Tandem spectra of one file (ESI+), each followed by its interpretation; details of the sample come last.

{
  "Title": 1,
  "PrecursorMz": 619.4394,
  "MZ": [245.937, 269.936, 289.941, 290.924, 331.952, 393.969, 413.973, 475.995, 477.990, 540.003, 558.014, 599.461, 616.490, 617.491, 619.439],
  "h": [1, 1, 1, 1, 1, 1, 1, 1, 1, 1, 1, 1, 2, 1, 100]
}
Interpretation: The ion is C31H64NaO10+. This ion alone may not settle the call. RT = 416 s

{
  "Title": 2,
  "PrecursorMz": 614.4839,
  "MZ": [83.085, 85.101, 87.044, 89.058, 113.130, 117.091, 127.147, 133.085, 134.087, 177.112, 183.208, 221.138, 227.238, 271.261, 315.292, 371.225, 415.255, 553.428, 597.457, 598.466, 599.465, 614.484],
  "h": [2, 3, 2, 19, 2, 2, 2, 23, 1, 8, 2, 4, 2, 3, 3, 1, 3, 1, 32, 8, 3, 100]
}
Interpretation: [M+NH4]+ of C31H64O10; a weak lead is CCCCCCCCCCCCCOCCOCCOCCOCCOCCOCCOCCOCCOCCO or something close to it. (p = 0.51). RT = 416 s.
Assigned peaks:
  m/z 614.484 C31H68NO10+ (precursor)
  m/z 597.457 C31H65O10+ (NH3 lost)
  m/z 553.428 C29H61O9+ (C2H7NO lost)
  m/z 371.225 C16H35O9+
  m/z 271.261 C17H35O2+
  m/z 221.138 C10H21O5+
  m/z 133.085 C6H13O3+
  m/z 127.147 C9H19+
  m/z 117.091 C6H13O2+
  m/z 89.058 C4H9O2+
  m/z 87.044 C4H7O2+
  m/z 85.101 C6H13+
  m/z 83.085 C6H11+
Chance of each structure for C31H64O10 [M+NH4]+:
  CCCCCCCCCCCCCOCCOCCOCCOCCOCCOCCOCCOCCOCCO: 37%
  CC(C)CCCCCCCCCCOCCOCCOCCOCCOCCOCCOCCOCCOCCO: 6%
  CCCCCCCCCCC(C)COCCOCCOCCOCCOCCOCCOCCOCCOCCO: 4%
  none of these: 53%

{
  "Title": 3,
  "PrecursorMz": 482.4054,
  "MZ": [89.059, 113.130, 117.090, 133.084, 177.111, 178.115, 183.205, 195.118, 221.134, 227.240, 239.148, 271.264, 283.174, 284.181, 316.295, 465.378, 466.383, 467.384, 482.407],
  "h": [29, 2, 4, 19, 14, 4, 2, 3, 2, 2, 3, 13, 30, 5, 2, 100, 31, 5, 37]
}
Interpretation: Tentative composition C25H56NO7+. The call may need more than this one scan. (p = 0.52). RT = 419 s.
Assigned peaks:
  m/z 482.407 C25H56NO7+ (precursor)
  m/z 465.378 C25H53O7+ (NH3 lost)
  m/z 283.174 C12H27O7+
Chance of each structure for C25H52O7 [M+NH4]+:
  CCCCCCCCCCCCCOCCOCCOCCOCCOCCOCCO: 9%
  CCCCCCCCCCCC(C)OCCOCCOCCOCCOCCOCCO (in silico): 3%
  none of these: 88%

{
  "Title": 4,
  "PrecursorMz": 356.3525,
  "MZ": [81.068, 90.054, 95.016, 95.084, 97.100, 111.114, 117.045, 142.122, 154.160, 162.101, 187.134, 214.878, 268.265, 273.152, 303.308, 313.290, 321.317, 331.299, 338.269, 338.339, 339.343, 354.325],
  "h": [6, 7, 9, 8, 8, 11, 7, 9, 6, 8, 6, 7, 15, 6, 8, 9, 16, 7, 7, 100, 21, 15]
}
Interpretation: Likely formula C22H45NO2 ([M+H]+, ion C22H46NO2+). (p = 0.82). RT = 430 s.
Assigned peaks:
  m/z 338.339 C22H44NO+ (H2O lost)
  m/z 142.122 C8H16NO+
  m/z 97.100 C7H13+
  m/z 90.054 C3H8NO2+

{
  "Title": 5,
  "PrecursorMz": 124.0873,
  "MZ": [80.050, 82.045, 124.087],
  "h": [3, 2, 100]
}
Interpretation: Likely formula C6H9N3 ([M+H]+, ion C6H10N3+). A better scan would help confirm this. (p = 0.83). RT = 430 s.
Assigned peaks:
  m/z 124.087 C6H10N3+ (precursor)
  m/z 80.050 C5H6N+ (CH4N2 lost)
Chance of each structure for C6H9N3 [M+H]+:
  benzene-1,3,5-triamine, Nc1cc(N)cc(N)c1: 24%
  benzene-1,2,4-triamine, Nc1ccc(N)c(N)c1: 20%
  none of these: 56%

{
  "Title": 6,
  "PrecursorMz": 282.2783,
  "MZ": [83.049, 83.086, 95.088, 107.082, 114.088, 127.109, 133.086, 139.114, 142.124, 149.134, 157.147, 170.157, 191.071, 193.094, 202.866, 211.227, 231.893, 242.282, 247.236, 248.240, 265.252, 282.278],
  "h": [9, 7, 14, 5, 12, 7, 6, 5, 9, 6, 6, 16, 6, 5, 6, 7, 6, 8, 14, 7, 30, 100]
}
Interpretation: Probably FA 18:1 amide, C18H35NO, as [M+H]+. RT = 436 s

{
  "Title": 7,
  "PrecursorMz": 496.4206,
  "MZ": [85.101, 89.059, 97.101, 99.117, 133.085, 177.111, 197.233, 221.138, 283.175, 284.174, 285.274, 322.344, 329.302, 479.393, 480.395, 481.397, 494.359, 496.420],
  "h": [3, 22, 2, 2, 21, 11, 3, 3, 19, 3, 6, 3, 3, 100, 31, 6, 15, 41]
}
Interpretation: [M+NH4]+ of C26H54O7; a weak lead is 3,6,9,12,15,18-Hexaoxadotriacontan-1-ol, CCCCCCCCCCCCCCOCCOCCOCCOCCOCCOCCO or something close to it. (p = 0.66). RT = 438 s.
Assigned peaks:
  m/z 496.420 C26H58NO7+ (precursor)
  m/z 479.393 C26H55O7+ (NH3 lost)
  m/z 283.175 C12H27O7+
Chance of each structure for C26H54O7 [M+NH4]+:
  3,6,9,12,15,18-Hexaoxadotriacontan-1-ol, CCCCCCCCCCCCCCOCCOCCOCCOCCOCCOCCO: 66%
  none of these: 34%

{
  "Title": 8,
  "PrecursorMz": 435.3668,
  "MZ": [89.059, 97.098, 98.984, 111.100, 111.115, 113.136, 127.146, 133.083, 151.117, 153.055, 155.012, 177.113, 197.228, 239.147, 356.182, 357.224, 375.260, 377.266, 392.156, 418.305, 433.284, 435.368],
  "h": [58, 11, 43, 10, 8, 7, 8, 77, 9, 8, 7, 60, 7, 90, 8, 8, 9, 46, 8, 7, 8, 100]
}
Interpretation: The ion is C24H51O6+. A better scan would help confirm this. RT = 439 s

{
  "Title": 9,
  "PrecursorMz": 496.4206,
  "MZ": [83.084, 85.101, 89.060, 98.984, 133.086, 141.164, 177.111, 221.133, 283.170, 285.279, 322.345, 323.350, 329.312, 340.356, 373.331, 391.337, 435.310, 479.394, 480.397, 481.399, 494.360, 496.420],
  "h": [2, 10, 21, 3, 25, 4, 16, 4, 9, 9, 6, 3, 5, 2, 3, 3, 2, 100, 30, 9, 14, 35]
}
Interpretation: [M+NH4]+ of C26H54O7; a weak lead is 3,6,9,12,15,18-Hexaoxadotriacontan-1-ol, CCCCCCCCCCCCCCOCCOCCOCCOCCOCCOCCO or something close to it. Likely class: Organooxygen compounds. (p = 0.65). RT = 439 s.
Assigned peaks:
  m/z 496.420 C26H58NO7+ (precursor)
  m/z 479.394 C26H55O7+ (NH3 lost)
  m/z 85.101 C6H13+
Chance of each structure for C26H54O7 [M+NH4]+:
  3,6,9,12,15,18-Hexaoxadotriacontan-1-ol, CCCCCCCCCCCCCCOCCOCCOCCOCCOCCOCCO: 65%
  none of these: 35%

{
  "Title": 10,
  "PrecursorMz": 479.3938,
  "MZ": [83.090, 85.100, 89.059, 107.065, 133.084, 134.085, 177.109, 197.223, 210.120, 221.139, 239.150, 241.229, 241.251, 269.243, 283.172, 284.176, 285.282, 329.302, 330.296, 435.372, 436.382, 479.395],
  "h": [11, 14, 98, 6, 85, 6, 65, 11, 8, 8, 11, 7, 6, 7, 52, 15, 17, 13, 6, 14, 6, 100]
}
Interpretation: Tentative composition C26H55O7+. A better scan would help confirm this. RT = 439 s

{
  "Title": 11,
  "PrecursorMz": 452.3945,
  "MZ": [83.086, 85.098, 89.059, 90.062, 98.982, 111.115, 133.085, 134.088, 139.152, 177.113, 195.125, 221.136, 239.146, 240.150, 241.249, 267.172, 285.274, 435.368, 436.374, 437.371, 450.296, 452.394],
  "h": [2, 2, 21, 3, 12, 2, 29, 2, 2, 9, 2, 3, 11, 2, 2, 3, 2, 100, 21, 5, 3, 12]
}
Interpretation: [M+NH4]+ of C24H50O6; a weak lead is CCCCCCCCCCCCCCOCCOCCOCCOCCOCCO or something close to it. Likely class: Organooxygen compounds. (p = 0.63). RT = 440 s.
Assigned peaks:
  m/z 452.394 C24H54NO6+ (precursor)
  m/z 435.368 C24H51O6+ (NH3 lost)
Chance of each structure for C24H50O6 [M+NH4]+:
  CCCCCCCCCCCCCCOCCOCCOCCOCCOCCO: 63%
  none of these: 37%

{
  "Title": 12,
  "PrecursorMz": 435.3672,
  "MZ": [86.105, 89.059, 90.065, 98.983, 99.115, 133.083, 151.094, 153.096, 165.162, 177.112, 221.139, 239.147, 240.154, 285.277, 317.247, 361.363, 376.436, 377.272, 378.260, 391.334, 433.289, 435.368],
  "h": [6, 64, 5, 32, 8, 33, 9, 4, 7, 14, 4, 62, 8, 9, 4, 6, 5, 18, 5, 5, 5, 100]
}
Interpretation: Likely formula C24H50O6 ([M+H]+, ion C24H51O6+). A better scan would help confirm this. (p = 0.89). RT = 440 s.
Assigned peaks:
  m/z 435.368 C24H51O6+ (precursor)
  m/z 285.277 C18H37O2+
  m/z 239.147 C10H23O6+
  m/z 165.162 C12H21+
Chance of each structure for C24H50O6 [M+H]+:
  CCCCCCCCCCCCCCOCCOCCOCCOCCOCCO: 31%
  CCCCCCCCOCCOCCOCCOCCOCCOCCCCCC: 9%
  CCCCCCCCCCOCCOCCOCCOCCOCCOCCCC: 3%
  none of these: 57%

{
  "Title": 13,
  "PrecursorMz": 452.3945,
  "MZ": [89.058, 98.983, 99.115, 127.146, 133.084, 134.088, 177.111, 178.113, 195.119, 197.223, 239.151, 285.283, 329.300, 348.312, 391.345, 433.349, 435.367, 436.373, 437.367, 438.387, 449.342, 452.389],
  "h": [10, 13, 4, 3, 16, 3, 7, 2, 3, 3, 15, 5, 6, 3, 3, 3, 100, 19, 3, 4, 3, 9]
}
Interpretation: Tentative composition C24H54NO6+. This ion alone may not settle the call. (p = 0.79). RT = 440 s.
Assigned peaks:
  m/z 452.389 C24H54NO6+ (precursor)
  m/z 435.367 C24H51O6+ (NH3 lost)

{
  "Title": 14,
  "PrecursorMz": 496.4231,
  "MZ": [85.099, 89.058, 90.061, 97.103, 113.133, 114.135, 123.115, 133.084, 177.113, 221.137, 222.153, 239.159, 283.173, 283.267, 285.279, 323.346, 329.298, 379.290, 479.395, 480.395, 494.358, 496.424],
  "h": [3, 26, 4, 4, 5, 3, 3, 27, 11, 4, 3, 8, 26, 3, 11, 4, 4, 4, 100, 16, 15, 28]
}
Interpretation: Likely formula C26H54O7 ([M+NH4]+, ion C26H58NO7+). A better scan would help confirm this. (p = 0.70). RT = 440 s.
Assigned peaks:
  m/z 496.424 C26H58NO7+ (precursor)
  m/z 479.395 C26H55O7+ (NH3 lost)
  m/z 283.173 C12H27O7+
  m/z 113.133 C8H17+
Chance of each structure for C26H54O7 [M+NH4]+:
  3,6,9,12,15,18-Hexaoxadotriacontan-1-ol, CCCCCCCCCCCCCCOCCOCCOCCOCCOCCOCCO: 24%
  none of these: 76%

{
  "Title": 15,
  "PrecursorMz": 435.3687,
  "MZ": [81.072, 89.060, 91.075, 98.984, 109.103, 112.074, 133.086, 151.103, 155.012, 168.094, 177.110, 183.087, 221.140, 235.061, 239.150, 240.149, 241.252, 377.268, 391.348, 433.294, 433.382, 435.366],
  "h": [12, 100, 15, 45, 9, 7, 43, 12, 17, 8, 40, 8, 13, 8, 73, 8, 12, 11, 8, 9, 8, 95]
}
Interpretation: Likely formula C24H50O6 ([M+H]+, ion C24H51O6+). RT = 441 s

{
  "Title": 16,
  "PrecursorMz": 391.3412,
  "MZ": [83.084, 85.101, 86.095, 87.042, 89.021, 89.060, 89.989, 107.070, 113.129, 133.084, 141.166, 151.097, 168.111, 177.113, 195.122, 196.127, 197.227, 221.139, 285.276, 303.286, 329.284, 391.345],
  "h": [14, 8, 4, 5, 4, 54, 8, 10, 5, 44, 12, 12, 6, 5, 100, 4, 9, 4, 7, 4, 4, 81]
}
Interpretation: Small ions: 107.070 C4H11O3+, 89.060 C4H9O2+, 85.101 C6H13+, 83.084 C6H11+. RT = 442 s

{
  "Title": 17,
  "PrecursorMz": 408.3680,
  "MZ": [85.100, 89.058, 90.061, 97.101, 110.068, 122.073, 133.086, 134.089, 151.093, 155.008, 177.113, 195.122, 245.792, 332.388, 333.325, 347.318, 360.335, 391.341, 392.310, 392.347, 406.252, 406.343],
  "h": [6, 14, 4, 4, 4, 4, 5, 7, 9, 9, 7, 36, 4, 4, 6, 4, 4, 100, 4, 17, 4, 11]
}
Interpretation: Tentative composition C22H50NO5+. A better scan would help confirm this. (p = 0.73). RT = 442 s.
Assigned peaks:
  m/z 391.341 C22H47O5+ (NH3 lost)
  m/z 195.122 C8H19O5+
  m/z 85.100 C6H13+
Chance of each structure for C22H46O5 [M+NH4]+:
  2-[2-[2-(2-tetradecoxyethoxy)ethoxy]ethoxy]ethanol, CCCCCCCCCCCCCCOCCOCCOCCOCCO: 24%
  none of these: 76%

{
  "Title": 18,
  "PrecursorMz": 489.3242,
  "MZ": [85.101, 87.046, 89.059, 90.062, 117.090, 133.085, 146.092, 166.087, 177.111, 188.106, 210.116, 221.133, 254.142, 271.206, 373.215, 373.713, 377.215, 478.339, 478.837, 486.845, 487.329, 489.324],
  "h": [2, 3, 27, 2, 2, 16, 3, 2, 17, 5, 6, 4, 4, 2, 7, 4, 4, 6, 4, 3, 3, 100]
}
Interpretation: Small ions: 89.059 C4H9O2+, 85.101 C6H13+. RT = 443 s

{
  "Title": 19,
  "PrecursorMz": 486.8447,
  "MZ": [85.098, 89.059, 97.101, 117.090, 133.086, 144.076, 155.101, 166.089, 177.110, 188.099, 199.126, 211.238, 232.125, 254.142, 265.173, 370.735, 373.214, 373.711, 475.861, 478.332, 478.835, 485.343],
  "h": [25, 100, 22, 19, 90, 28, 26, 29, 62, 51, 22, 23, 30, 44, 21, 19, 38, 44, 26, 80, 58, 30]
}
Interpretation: Small ions: 133.086 C6H13O3+, 97.101 C7H13+, 89.059 C4H9O2+. RT = 444 s

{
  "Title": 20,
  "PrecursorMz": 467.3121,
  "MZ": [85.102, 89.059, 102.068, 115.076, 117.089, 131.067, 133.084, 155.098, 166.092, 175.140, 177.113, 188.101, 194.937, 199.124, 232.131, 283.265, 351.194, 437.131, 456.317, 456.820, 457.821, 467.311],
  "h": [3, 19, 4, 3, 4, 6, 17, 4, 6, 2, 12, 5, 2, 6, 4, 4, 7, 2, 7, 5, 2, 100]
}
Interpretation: Tentative composition C23H48O7P+. A better scan would help confirm this. RT = 444 s

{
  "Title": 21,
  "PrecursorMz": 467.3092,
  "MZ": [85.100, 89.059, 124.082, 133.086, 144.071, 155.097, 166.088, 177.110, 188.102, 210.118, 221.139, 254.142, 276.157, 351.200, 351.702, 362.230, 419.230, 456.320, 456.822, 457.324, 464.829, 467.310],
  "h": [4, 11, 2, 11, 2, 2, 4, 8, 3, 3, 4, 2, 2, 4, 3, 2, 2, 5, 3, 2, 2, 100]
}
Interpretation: Small ions: 133.086 C6H13O3+, 89.059 C4H9O2+, 85.100 C6H13+. RT = 444 s

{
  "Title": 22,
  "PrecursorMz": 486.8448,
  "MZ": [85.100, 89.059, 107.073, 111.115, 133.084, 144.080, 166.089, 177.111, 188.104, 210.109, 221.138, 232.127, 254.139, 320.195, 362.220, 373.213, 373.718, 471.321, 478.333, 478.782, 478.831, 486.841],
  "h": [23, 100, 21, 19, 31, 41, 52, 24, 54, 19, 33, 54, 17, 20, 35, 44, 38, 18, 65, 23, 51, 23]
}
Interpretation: Small ions: 144.080 C10H10N+, 89.059 C4H9O2+, 85.100 C6H13+. RT = 445 s

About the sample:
Source: Homo sapiens
Instrument: maXis
Preparation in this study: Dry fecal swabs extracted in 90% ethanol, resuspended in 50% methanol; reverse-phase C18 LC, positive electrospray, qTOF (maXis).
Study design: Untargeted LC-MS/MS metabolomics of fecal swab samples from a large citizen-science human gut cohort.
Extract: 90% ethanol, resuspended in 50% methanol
Clinical group: unhealthy (not otherwise specified)
Material: feces
Title: AmericanGut3K dataset
Tags: Fecal
